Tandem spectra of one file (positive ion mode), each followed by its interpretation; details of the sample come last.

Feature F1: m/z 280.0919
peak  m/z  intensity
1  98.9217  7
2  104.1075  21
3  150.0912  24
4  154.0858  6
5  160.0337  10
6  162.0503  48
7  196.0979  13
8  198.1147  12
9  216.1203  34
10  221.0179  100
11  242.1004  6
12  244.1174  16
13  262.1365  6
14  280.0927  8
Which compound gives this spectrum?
Ion formula C8H20NNaO6P+; adduct and structure open. This scan alone may not settle the call. Eluted at 0.3 min.

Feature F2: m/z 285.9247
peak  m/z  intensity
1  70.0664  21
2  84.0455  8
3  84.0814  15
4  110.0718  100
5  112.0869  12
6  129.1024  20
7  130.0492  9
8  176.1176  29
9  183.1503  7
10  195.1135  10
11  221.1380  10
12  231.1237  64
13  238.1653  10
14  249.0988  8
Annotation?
Fragments with one fitting formula: 84.0814 C5H10N+. Possible markers: 84.0814 (lysine or pipecolate immonium). Formula: undetermined. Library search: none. Eluted at 0.3 min.

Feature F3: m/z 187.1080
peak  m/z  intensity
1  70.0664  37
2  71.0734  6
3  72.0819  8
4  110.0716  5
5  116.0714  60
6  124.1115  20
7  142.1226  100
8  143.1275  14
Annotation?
Ion formula C8H15N2O3+; adduct and structure open. This scan alone may not settle the call. Eluted at 0.4 min.

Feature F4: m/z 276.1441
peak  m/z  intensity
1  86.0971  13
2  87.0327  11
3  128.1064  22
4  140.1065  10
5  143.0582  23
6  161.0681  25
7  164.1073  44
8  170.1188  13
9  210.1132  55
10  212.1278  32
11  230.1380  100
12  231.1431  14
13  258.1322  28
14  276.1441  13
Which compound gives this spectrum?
Ion formula C12H22NO6+; adduct and structure open. (p = 1.00). Eluted at 0.4 min.
Peak formulas, by exact mass: 86.0971 C5H12N+; 128.1064 C7H14NO+; 140.1065 C8H14NO+; 164.1073 C10H14NO+; 170.1188 C9H16NO2+; 210.1132 C11H16NO3+ (loss of CH6O3); 212.1278 C11H18NO3+ (loss of CH2O2 + H2O); 276.1441 C12H22NO6+ (precursor)
Ranked candidates for C12H23NO7 [M+H-H2O]+: CC(C)CC(NCC(=O)C(O)C(O)C(O)CO)C(=O)O 18%; CC(C)CC(NC(C=O)C(O)C(O)C(O)CO)C(=O)O 16%; none of these 66%

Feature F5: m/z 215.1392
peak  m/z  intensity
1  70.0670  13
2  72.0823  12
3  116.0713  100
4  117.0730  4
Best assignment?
Ion C10H19N2O3+, likely [M+H]+ of C10H18N2O3; structure open. This scan alone may not settle the call. (p = 0.93). Eluted at 0.5 min.
Peak formulas, by exact mass: 116.0713 C5H10NO2+ (loss of C5H9NO)

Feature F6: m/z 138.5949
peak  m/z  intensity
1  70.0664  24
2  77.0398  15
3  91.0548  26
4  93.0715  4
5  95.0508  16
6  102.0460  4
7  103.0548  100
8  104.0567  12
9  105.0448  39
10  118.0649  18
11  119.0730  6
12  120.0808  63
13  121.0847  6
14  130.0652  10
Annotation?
Formula: undetermined. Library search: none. Eluted at 0.5 min.

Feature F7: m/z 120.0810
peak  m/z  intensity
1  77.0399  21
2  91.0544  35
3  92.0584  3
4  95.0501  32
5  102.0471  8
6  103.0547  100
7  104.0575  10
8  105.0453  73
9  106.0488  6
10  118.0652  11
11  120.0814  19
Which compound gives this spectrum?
Ion formula C8H10N+; adduct and structure open. Eluted at 0.5 min.

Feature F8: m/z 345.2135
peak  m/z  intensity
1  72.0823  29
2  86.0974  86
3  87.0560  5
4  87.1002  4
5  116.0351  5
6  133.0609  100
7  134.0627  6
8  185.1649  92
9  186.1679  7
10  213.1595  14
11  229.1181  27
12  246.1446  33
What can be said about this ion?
Ion C15H29N4O5+, likely [M+H]+ of C15H28N4O5; structure open. Class: Polypeptides. (p = 1.00). Eluted at 0.5 min.
Peak formulas, by exact mass: 86.0974 C5H12N+; 87.0560 C3H7N2O+; 116.0351 C4H6NO3+; 133.0609 C4H9N2O3+; 185.1649 C10H21N2O+; 213.1595 C11H21N2O2+; 229.1181 C10H17N2O4+; 246.1446 C10H20N3O4+ (loss of C5H9NO)
Ranked candidates for C15H28N4O5 [M+H]+: Val-Leu-Asn, CC(C)CC(NC(=O)C(N)C(C)C)C(=O)NC(CC(N)=O)C(=O)O 21%; Val-Ile-Asn, CCC(C)C(NC(=O)C(N)C(C)C)C(=O)NC(CC(N)=O)C(=O)O 8%; none of these 71%

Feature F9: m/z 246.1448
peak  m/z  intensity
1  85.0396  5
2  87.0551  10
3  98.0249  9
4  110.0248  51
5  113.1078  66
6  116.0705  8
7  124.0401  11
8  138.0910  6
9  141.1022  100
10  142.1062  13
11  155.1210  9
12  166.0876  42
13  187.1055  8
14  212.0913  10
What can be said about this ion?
Fragments with one fitting formula: 116.0705 C5H10NO2+, 113.1078 C6H13N2+, 87.0551 C3H7N2O+, 85.0396 C3H5N2O+. Formula: undetermined. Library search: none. Eluted at 0.6 min.

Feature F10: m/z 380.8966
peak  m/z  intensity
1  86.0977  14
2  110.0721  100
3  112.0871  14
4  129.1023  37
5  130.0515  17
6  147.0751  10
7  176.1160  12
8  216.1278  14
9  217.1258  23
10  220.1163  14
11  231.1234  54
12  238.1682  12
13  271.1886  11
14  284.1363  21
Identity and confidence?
Fragments with one fitting formula: 112.0871 C5H10N3+. Formula: undetermined. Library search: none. Eluted at 0.6 min.

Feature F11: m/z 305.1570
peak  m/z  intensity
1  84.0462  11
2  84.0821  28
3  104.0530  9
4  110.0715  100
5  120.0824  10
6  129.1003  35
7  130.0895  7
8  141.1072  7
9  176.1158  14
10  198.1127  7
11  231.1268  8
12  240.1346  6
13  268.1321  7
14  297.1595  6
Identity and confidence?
Losses from the precursor: C5H7NO3 to 176.1158. Fragments with one fitting formula: 110.0715 C5H8N3+. Possible markers: 110.0715 (histidine immonium). Formula: undetermined. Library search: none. Eluted at 0.7 min.

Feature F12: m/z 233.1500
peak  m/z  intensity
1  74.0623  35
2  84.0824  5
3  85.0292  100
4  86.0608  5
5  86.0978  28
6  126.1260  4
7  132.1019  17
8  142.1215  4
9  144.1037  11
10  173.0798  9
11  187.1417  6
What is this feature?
Tentatively Threonylleucine, CC(C)CC(NC(=O)C(N)C(C)O)C(=O)O or a related isomer (C10H20N2O4, [M+H]+). Class: Carboxylic acids and derivatives. This scan alone may not settle the call. (p = 0.60). Eluted at 0.7 min.
Peak formulas, by exact mass: 85.0292 C4H5O2+; 86.0608 C4H8NO+; 132.1019 C6H14NO2+
Ranked candidates for C10H20N2O4 [M+H]+: Threonylleucine, CC(C)CC(NC(=O)C(N)C(C)O)C(=O)O 45%; Thr-Ile, CCC(C)C(NC(=O)C(N)C(C)O)C(=O)O 6%; none of these 49%

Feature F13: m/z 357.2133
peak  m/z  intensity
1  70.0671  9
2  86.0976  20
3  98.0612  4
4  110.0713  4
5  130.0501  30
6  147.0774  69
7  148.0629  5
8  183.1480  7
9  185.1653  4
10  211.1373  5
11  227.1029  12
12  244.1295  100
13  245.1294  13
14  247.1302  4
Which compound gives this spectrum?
Tentatively Ile-Pro-Gln, CCC(C)C(N)C(=O)N1CCCC1C(=O)NC(CCC(N)=O)C(=O)O or a related isomer (C16H28N4O5, [M+H]+). (p = 0.53). Eluted at 0.7 min.
Peak formulas, by exact mass: 86.0976 C5H12N+; 110.0713 C5H8N3+; 130.0501 C5H8NO3+; 147.0774 C5H11N2O3+; 227.1029 C10H15N2O4+; 244.1295 C10H18N3O4+; 245.1294 C14H17N2O2+; 247.1302 C10H19N2O5+
Ranked candidates for C16H28N4O5 [M+H]+: Ile-Pro-Gln, CCC(C)C(N)C(=O)N1CCCC1C(=O)NC(CCC(N)=O)C(=O)O 38%; Leu-Pro-Gln, CC(C)CC(N)C(=O)N1CCCC1C(=O)NC(CCC(N)=O)C(=O)O 20%; none of these 42%

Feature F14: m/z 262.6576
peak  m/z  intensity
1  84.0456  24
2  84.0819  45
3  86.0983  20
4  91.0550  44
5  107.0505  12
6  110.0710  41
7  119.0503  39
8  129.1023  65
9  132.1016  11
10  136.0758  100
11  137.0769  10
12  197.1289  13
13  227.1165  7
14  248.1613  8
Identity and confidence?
Formula: undetermined. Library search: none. Eluted at 0.8 min.

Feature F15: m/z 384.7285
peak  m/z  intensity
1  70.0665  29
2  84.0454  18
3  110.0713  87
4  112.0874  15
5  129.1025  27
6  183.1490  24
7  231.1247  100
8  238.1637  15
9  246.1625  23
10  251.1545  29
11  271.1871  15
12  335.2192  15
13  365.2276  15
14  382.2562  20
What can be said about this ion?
Fragments with one fitting formula: 129.1025 C6H13N2O+, 112.0874 C5H10N3+, 110.0713 C5H8N3+. Possible markers: 110.0713 (histidine immonium). Formula: undetermined. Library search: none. Eluted at 0.8 min.

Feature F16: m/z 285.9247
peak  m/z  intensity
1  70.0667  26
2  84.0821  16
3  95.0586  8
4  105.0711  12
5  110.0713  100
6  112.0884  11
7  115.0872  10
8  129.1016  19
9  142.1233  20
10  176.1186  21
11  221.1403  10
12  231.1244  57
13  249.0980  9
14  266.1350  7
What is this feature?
Formula: undetermined. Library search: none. Eluted at 0.9 min.

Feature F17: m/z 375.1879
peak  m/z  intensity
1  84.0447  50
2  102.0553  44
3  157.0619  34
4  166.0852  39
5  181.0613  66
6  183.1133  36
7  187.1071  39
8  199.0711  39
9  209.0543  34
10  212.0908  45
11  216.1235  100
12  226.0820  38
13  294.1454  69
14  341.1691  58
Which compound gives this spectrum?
Tentatively Glu-Asn-Leu, CC(C)CC(NC(=O)C(CC(N)=O)NC(=O)C(N)CCC(=O)O)C(=O)O or a related isomer (C15H26N4O7, [M+H]+). (p = 0.50). Eluted at 1.0 min.
Peak formulas, by exact mass: 84.0447 C4H6NO+; 102.0553 C4H8NO2+; 157.0619 C6H9N2O3+; 166.0852 C7H10N4O+•; 181.0613 C8H9N2O3+; 183.1133 C9H15N2O2+; 199.0711 C8H11N2O4+; 212.0908 C8H12N4O3+•; 216.1235 C10H18NO4+; 226.0820 C9H12N3O4+; 294.1454 C14H20N3O4+ (loss of CH7NO3)
Ranked candidates for C15H26N4O7 [M+H]+: Glu-Asn-Leu, CC(C)CC(NC(=O)C(CC(N)=O)NC(=O)C(N)CCC(=O)O)C(=O)O 21%; Glu-Asn-Ile, CCC(C)C(NC(=O)C(CC(N)=O)NC(=O)C(N)CCC(=O)O)C(=O)O 7%; none of these 72%

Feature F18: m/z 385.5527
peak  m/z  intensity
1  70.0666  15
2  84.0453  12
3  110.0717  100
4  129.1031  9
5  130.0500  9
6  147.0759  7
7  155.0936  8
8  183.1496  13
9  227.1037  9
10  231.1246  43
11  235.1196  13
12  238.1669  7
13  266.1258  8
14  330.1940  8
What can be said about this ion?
Fragments with one fitting formula: 130.0500 C5H8NO3+, 129.1031 C6H13N2O+, 110.0717 C5H8N3+, 84.0453 C4H6NO+. Possible markers: 110.0717 (histidine immonium). Formula: undetermined. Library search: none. Eluted at 1.0 min.

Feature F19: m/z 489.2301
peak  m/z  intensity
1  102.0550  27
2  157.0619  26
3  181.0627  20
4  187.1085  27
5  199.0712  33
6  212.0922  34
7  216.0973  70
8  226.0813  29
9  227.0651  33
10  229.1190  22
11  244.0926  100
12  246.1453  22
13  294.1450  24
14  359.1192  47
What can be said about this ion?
Tentatively CCC(C)C(NC(=O)C(CC(N)=O)NC(=O)C(CCC(=O)O)NC(=O)C(N)CC(N)=O)C(=O)O or a related isomer (C19H32N6O9, [M+H]+). (p = 0.52). Eluted at 1.0 min.
Peak formulas, by exact mass: 102.0550 C4H8NO2+; 157.0619 C6H9N2O3+; 187.1085 C8H15N2O3+; 199.0712 C8H11N2O4+; 212.0922 C10H14NO4+; 216.0973 C6H12N6O3+•; 226.0813 C7H10N6O3+•; 229.1190 C10H17N2O4+; 244.0926 C9H14N3O5+; 246.1453 C10H20N3O4+; 294.1450 C14H20N3O4+; 359.1192 C13H19N4O8+
Ranked candidates for C19H32N6O9 [M+H]+: CCC(C)C(NC(=O)C(CC(N)=O)NC(=O)C(CCC(=O)O)NC(=O)C(N)CC(N)=O)C(=O)O 25%; CC(C)CC(NC(=O)C(CC(N)=O)NC(=O)C(CCC(=O)O)NC(=O)C(N)CC(N)=O)C(=O)O (in silico) 8%; none of these 67%

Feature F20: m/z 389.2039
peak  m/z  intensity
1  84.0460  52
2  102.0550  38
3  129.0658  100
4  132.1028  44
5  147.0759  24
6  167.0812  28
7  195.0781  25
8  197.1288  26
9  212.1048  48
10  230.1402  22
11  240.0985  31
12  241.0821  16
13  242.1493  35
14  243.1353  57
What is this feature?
Tentatively Glu-Gln-Leu, CC(C)CC(NC(=O)C(CCC(N)=O)NC(=O)C(N)CCC(=O)O)C(=O)O or a related isomer (C16H28N4O7, [M+H]+). (p = 0.51). Eluted at 1.0 min.
Peak formulas, by exact mass: 102.0550 C4H8NO2+; 129.0658 C5H9N2O2+; 132.1028 C6H14NO2+; 147.0759 C5H11N2O3+; 167.0812 C8H11N2O2+; 197.1288 C10H17N2O2+; 212.1048 C11H16O4+•; 230.1402 C11H20NO4+; 240.0985 C10H14N3O4+; 241.0821 C10H13N2O5+; 243.1353 C11H19N2O4+
Ranked candidates for C16H28N4O7 [M+H]+: Glu-Gln-Leu, CC(C)CC(NC(=O)C(CCC(N)=O)NC(=O)C(N)CCC(=O)O)C(=O)O 15%; Glu-Gln-Ile, CCC(C)C(NC(=O)C(CCC(N)=O)NC(=O)C(N)CCC(=O)O)C(=O)O 6%; Gln-Glu-Leu, CC(C)CC(NC(=O)C(CCC(=O)O)NC(=O)C(N)CCC(N)=O)C(=O)O 3%; none of these 76%

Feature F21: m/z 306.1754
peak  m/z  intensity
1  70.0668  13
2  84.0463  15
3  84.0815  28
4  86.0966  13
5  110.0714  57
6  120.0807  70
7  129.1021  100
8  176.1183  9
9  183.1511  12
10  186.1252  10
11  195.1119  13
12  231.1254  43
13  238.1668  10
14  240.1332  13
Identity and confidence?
Fragments with one fitting formula: 110.0714 C5H8N3+, 86.0966 C5H12N+, 84.0815 C5H10N+. Possible markers: 110.0714 (histidine immonium), 84.0815 (lysine or pipecolate immonium). Formula: undetermined. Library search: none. Eluted at 1.1 min.

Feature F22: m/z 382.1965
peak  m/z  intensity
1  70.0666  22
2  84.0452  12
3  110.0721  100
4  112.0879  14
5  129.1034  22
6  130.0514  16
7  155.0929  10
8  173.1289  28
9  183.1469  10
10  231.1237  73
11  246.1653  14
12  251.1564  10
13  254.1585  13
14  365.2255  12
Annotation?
Fragments with one fitting formula: 173.1289 C8H17N2O2+, 155.0929 C6H11N4O+, 84.0452 C4H6NO+. Formula: undetermined. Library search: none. Eluted at 1.2 min.

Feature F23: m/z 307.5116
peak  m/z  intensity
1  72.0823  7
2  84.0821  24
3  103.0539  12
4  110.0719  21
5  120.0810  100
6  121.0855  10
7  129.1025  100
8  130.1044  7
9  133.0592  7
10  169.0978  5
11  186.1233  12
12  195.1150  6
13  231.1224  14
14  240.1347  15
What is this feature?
Fragments with one fitting formula: 103.0539 C8H7+. Formula: undetermined. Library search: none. Eluted at 1.2 min.

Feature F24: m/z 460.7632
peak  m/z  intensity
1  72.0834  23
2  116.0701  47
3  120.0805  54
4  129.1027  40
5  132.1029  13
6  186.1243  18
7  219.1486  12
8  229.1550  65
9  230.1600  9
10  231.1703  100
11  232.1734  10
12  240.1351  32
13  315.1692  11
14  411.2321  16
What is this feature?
Fragments with one fitting formula: 132.1029 C6H14NO2+, 129.1027 C6H13N2O+, 120.0805 C8H10N+. Possible markers: 120.0805 (phenylalanine immonium). Formula: undetermined. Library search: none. Eluted at 1.2 min.

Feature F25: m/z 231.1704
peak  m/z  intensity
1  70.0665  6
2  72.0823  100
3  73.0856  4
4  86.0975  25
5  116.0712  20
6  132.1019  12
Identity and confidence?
Ion formula C11H23N2O3+; adduct and structure open. This scan alone may not settle the call. Some main peaks are unassigned, so the spectrum may be mixed. Eluted at 1.2 min.

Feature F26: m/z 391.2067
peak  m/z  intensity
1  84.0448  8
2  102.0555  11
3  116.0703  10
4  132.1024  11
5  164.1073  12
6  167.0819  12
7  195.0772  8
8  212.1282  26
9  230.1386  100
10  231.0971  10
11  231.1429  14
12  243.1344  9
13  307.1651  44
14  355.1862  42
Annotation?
Ion C17H31N2O8+, likely [M+H]+ of C17H30N2O8; structure open. Class: Carboxylic acids and derivatives. (p = 0.85). Eluted at 1.2 min.
Peak formulas, by exact mass: 84.0448 C4H6NO+; 102.0555 C4H8NO2+; 116.0703 C5H10NO2+; 132.1024 C6H14NO2+; 164.1073 C10H14NO+; 167.0819 C8H11N2O2+; 195.0772 C9H11N2O3+; 212.1282 C11H18NO3+; 230.1386 C11H20NO4+; 231.0971 C9H15N2O5+; 243.1344 C11H19N2O4+; 307.1651 C16H23N2O4+ (loss of CH8O4); 355.1862 C17H27N2O6+ (loss of 2 H2O)
Ranked candidates for C17H30N2O8 [M+H]+: CC(C)CC(NCC(=O)C(O)C(O)C(O)CO)C(=O)N1CCCC1C(=O)O (in silico) 15%; none of these 85%

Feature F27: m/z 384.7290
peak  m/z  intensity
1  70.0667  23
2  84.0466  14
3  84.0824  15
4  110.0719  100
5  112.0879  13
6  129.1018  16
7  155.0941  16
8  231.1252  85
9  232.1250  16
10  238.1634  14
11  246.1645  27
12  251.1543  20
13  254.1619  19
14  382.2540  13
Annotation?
Formula: undetermined. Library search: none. Eluted at 1.3 min.

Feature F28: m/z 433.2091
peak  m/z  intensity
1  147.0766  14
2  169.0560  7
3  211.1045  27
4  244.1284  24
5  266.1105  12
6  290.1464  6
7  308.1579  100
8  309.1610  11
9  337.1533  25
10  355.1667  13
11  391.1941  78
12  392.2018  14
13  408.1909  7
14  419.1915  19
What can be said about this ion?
Fragments with one fitting formula: 147.0766 C5H11N2O3+. Formula: undetermined. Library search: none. Eluted at 1.3 min.

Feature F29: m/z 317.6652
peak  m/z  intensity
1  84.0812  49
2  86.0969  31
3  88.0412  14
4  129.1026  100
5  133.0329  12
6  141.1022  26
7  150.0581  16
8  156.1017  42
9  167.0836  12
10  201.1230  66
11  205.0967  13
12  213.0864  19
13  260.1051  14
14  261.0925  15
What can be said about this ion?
Fragments with one fitting formula: 86.0969 C5H12N+, 84.0812 C5H10N+. Possible markers: 86.0969 (leucine or isoleucine immonium), 84.0812 (lysine or pipecolate immonium). Formula: undetermined. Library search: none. Eluted at 1.4 min.

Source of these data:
Source given for the study: food metagenome
Instrument: maXis
Sample: material: food and beverage; method: C18 RP-UHPLC, Bruker maXis Impact Q-TOF, positive mode LC-MS/MS; extract: ethanol
Study: Global Foodomics dataset 3500
